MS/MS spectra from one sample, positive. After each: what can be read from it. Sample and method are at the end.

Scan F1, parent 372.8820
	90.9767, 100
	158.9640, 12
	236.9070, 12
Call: Likely inorganic or metal-containing ion. Retention time: 6.8 min.

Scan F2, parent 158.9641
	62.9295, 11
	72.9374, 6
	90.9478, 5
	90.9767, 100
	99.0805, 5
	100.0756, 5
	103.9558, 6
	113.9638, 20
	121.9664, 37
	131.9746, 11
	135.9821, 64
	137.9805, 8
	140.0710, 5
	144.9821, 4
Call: Likely inorganic or metal-containing ion. Retention time: 6.6 min.

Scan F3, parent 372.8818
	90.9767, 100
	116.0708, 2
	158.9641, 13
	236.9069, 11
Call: Likely inorganic or metal-containing ion. Retention time: 6.6 min.

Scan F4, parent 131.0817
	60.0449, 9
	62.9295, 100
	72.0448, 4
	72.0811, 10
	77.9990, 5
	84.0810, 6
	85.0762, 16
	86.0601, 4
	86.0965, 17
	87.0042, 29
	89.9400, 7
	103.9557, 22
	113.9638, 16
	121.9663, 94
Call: Tentative composition C5H11N2O2+. Some main peaks are unassigned, so the spectrum may be mixed. Retention time: 7.0 min.

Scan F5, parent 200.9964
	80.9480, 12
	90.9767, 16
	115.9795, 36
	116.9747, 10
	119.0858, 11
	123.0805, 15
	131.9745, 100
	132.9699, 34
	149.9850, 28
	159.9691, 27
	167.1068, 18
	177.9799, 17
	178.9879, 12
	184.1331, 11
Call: Likely inorganic or metal-containing ion. Retention time: 6.5 min.

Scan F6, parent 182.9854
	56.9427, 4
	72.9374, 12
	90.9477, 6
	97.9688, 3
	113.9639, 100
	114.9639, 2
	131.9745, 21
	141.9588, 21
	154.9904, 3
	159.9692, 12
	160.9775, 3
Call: Likely inorganic or metal-containing ion. Retention time: 6.9 min.

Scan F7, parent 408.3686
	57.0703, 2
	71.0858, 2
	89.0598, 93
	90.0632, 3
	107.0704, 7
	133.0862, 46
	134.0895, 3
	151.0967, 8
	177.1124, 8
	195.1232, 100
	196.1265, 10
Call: Tentatively 2-[2-[2-(2-tetradecoxyethoxy)ethoxy]ethoxy]ethanol, CCCCCCCCCCCCCCOCCOCCOCCOCCO or a related isomer (C22H46O5, [M+NH4]+). Likely class: Organooxygen compounds. Retention time: 6.7 min.
Peak formulas, by exact mass: 195.1232 C8H19O5+ | 151.0967 C6H15O4+ | 107.0704 C4H11O3+
Structure candidates for C22H46O5 [M+NH4]+, most likely first: 2-[2-[2-(2-tetradecoxyethoxy)ethoxy]ethoxy]ethanol, CCCCCCCCCCCCCCOCCOCCOCCOCCO (64%) | not listed (36%)

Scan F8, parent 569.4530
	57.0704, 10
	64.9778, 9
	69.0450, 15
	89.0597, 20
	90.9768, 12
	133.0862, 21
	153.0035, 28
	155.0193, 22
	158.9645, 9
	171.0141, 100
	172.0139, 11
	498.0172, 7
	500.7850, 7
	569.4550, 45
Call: By mass alone: 133.0862 C6H13O3+, 89.0597 C4H9O2+, 69.0450 C3H5N2+, 57.0704 C4H9+. Retention time: 6.7 min.

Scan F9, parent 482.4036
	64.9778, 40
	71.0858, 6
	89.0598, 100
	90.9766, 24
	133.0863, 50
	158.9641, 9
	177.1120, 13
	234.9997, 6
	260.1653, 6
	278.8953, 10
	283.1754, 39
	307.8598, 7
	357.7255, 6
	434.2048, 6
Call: Ion C25H56NO7+, likely [M+NH4]+ of C25H52O7; structure open. Retention time: 6.5 min.
Peak formulas, by exact mass: 283.1754 C12H27O7+ (loss of C13H29N) | 71.0858 C5H11+
Structure candidates for C25H52O7 [M+NH4]+, most likely first: CCCCCCCCCCCCCOCCOCCOCCOCCOCCOCCO (23%) | CCCCCCCCCCCC(C)OCCOCCOCCOCCOCCOCCO (in silico) (9%) | not listed (68%)

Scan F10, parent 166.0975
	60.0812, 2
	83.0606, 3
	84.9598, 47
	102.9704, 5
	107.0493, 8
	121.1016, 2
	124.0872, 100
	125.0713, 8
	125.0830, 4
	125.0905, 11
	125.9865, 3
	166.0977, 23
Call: Ion C8H12N3O+, likely [M+H]+ of C8H11N3O; structure open. Retention time: 6.7 min.
Peak formulas, by exact mass: 166.0977 C8H12N3O+ precursor | 125.0713 C6H9N2O+ (loss of C2H3N) | 124.0872 C6H10N3+ (loss of C2H2O) | 107.0493 C7H7O+ (loss of CH5N3)
Structure candidates for C8H11N3O [M+H]+, most likely first: N-(2,4-diaminophenyl)acetamide, CC(=O)Nc1ccc(N)cc1N (8%) | CC(=O)Nc1cnc(C)nc1C (in silico) (5%) | N-(2,5-dimethylpyrimidin-4-yl)acetamide, CC(=O)Nc1nc(C)ncc1C (in silico) (3%) | not listed (84%)

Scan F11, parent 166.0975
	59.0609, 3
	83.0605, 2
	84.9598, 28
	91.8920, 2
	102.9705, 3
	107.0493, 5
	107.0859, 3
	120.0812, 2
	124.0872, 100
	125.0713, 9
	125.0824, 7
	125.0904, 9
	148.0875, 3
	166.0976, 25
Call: Ion C8H12N3O+, likely [M+H]+ of C8H11N3O; structure open. Retention time: 6.9 min.
Peak formulas, by exact mass: 166.0976 C8H12N3O+ precursor | 125.0713 C6H9N2O+ (loss of C2H3N) | 124.0872 C6H10N3+ (loss of C2H2O) | 107.0493 C7H7O+ (loss of CH5N3)
Structure candidates for C8H11N3O [M+H]+, most likely first: N-(2,4-diaminophenyl)acetamide, CC(=O)Nc1ccc(N)cc1N (8%) | CC(=O)Nc1cnc(C)nc1C (in silico) (5%) | N-(2,5-dimethylpyrimidin-4-yl)acetamide, CC(=O)Nc1nc(C)ncc1C (in silico) (3%) | not listed (84%)

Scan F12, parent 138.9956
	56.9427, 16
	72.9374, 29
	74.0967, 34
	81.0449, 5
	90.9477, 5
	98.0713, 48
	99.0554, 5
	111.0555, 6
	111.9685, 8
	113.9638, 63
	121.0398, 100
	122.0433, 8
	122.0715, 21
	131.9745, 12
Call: Likely inorganic or metal-containing ion. This scan alone may not settle the call. Retention time: 6.8 min.

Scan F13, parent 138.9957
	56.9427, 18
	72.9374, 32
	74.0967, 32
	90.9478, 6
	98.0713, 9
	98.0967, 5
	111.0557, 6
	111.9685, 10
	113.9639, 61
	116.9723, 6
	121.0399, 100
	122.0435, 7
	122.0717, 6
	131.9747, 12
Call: Likely inorganic or metal-containing ion. Retention time: 6.7 min.

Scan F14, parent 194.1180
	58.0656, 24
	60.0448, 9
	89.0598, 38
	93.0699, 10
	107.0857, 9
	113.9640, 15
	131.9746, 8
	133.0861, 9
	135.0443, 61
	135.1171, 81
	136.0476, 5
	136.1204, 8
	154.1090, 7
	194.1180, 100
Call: Tentative composition C11H16NO2+. Retention time: 6.9 min.
Peak formulas, by exact mass: 194.1180 C11H16NO2+ precursor | 135.1171 C10H15+ (loss of CHNO2) | 135.0443 C8H7O2+ (loss of C3H9N) | 107.0857 C8H11+ (loss of C3H5NO2) | 93.0699 C7H9+ (loss of C4H7NO2) | 60.0448 C2H6NO+ (loss of C9H10O) | 58.0656 C3H8N+ (loss of C8H8O2)
Structure candidates, most likely first: (3-carboxyphenyl)methyl-trimethylazanium, C[N+](C)(C)Cc1cccc(C(=O)O)c1 as [M]+ (30%) | (4-carboxyphenyl)methyl-trimethylazanium, C[N+](C)(C)Cc1ccc(C(=O)O)cc1 as [M]+ (17%) | 1,3-Benzodioxolylbutanamine, CCC(N)Cc1ccc2c(c1)OCO2 as [M+H]+ (7%) | not listed (46%)

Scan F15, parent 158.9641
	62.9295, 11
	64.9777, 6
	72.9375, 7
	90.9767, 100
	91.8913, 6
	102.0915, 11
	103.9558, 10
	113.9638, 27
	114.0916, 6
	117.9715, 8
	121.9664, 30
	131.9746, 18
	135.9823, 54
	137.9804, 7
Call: Likely inorganic or metal-containing ion. Retention time: 6.4 min.

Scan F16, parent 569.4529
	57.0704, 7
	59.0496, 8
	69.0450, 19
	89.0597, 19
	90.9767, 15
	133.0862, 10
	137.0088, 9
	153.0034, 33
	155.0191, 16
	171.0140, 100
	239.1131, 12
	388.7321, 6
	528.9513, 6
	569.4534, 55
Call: By mass alone: 133.0862 C6H13O3+, 89.0597 C4H9O2+, 69.0450 C3H5N2+, 59.0496 C3H7O+, 57.0704 C4H9+. Retention time: 6.9 min.

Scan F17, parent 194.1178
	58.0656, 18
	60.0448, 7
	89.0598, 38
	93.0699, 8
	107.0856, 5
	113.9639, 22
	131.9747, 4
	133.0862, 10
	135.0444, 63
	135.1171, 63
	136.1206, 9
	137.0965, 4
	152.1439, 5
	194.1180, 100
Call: Tentative composition C11H16NO2+. Retention time: 6.8 min.
Peak formulas, by exact mass: 194.1180 C11H16NO2+ precursor | 137.0965 C9H13O+ (loss of C2H3NO) | 135.1171 C10H15+ (loss of CHNO2) | 135.0444 C8H7O2+ (loss of C3H9N) | 107.0856 C8H11+ (loss of C3H5NO2) | 93.0699 C7H9+ (loss of C4H7NO2) | 60.0448 C2H6NO+ (loss of C9H10O) | 58.0656 C3H8N+ (loss of C8H8O2)
Structure candidates, most likely first: (3-carboxyphenyl)methyl-trimethylazanium, C[N+](C)(C)Cc1cccc(C(=O)O)c1 as [M]+ (30%) | (4-carboxyphenyl)methyl-trimethylazanium, C[N+](C)(C)Cc1ccc(C(=O)O)cc1 as [M]+ (17%) | 1,3-Benzodioxolylbutanamine, CCC(N)Cc1ccc2c(c1)OCO2 as [M+H]+ (7%) | not listed (46%)

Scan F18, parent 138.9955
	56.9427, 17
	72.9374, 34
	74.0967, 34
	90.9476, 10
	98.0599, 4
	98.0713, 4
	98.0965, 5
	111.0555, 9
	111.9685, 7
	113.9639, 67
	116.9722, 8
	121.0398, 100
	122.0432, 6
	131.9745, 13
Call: Likely inorganic or metal-containing ion. Retention time: 6.5 min.

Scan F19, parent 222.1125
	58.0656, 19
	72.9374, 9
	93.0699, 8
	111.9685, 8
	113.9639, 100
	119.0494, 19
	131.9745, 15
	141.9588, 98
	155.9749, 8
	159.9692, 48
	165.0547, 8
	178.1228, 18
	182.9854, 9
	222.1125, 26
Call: Tentative composition C12H16NO3+. Some main peaks are unassigned, so the spectrum may be mixed. Retention time: 6.7 min.

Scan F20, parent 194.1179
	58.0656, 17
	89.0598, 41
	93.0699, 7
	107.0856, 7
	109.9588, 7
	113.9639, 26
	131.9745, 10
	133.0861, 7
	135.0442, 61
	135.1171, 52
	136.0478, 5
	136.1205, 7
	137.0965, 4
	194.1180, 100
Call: Tentative composition C11H16NO2+. Retention time: 6.4 min.
Peak formulas, by exact mass: 194.1180 C11H16NO2+ precursor | 137.0965 C9H13O+ (loss of C2H3NO) | 135.1171 C10H15+ (loss of CHNO2) | 135.0442 C8H7O2+ (loss of C3H9N) | 107.0856 C8H11+ (loss of C3H5NO2) | 93.0699 C7H9+ (loss of C4H7NO2) | 58.0656 C3H8N+ (loss of C8H8O2)
Structure candidates, most likely first: (3-carboxyphenyl)methyl-trimethylazanium, C[N+](C)(C)Cc1cccc(C(=O)O)c1 as [M]+ (30%) | (4-carboxyphenyl)methyl-trimethylazanium, C[N+](C)(C)Cc1ccc(C(=O)O)cc1 as [M]+ (17%) | 1,3-Benzodioxolylbutanamine, CCC(N)Cc1ccc2c(c1)OCO2 as [M+H]+ (7%) | not listed (46%)

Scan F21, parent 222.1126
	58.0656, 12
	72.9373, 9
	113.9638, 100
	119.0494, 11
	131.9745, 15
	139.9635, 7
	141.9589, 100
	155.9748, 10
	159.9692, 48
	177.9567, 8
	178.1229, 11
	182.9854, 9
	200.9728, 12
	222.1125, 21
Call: Tentative composition C12H16NO3+. Some main peaks are unassigned, so the spectrum may be mixed. Retention time: 6.9 min.

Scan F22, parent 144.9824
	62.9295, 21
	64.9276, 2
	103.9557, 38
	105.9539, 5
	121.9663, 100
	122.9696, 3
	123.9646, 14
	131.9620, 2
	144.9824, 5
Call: Likely inorganic or metal-containing ion. Retention time: 6.7 min.

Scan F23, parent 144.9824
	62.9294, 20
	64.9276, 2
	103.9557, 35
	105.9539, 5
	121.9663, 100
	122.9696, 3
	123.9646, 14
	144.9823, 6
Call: Likely inorganic or metal-containing ion. Retention time: 6.9 min.

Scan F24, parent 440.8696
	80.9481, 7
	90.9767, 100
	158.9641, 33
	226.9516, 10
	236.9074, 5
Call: Likely inorganic or metal-containing ion. Retention time: 6.6 min.

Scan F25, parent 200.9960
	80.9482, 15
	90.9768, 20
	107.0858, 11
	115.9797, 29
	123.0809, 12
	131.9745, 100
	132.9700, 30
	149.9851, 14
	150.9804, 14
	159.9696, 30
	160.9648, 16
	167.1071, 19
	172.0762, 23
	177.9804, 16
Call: Likely inorganic or metal-containing ion. Retention time: 6.8 min.

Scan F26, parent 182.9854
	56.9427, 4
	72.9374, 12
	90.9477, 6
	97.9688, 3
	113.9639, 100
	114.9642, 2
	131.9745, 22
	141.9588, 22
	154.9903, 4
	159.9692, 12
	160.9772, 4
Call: Likely inorganic or metal-containing ion. Retention time: 6.6 min.

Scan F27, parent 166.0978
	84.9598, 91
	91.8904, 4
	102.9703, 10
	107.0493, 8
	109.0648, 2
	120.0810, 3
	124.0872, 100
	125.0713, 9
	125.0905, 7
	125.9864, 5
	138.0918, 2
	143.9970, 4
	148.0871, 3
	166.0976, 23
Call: Ion C8H12N3O+, likely [M+H]+ of C8H11N3O; structure open. Retention time: 6.5 min.
Peak formulas, by exact mass: 166.0976 C8H12N3O+ precursor | 125.0713 C6H9N2O+ (loss of C2H3N) | 124.0872 C6H10N3+ (loss of C2H2O) | 107.0493 C7H7O+ (loss of CH5N3)

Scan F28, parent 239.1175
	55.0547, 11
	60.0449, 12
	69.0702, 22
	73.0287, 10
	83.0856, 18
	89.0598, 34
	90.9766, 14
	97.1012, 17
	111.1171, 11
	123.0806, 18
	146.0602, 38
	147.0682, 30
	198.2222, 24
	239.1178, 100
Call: Tentative composition C15H15N2O+. The call may need more than this one scan. Retention time: 6.7 min.

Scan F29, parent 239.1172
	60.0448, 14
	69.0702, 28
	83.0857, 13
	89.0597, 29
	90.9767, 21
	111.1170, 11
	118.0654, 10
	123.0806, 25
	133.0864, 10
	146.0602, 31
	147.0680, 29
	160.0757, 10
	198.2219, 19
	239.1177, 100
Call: Tentative composition C15H15N2O+. The call may need more than this one scan. Retention time: 6.9 min.

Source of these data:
Instrument: Q Exactive
Study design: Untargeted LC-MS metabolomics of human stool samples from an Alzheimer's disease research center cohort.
Run type: blank
Data set: U19 Stanford ADRC Samples
Tags: metabolomics, stool samples
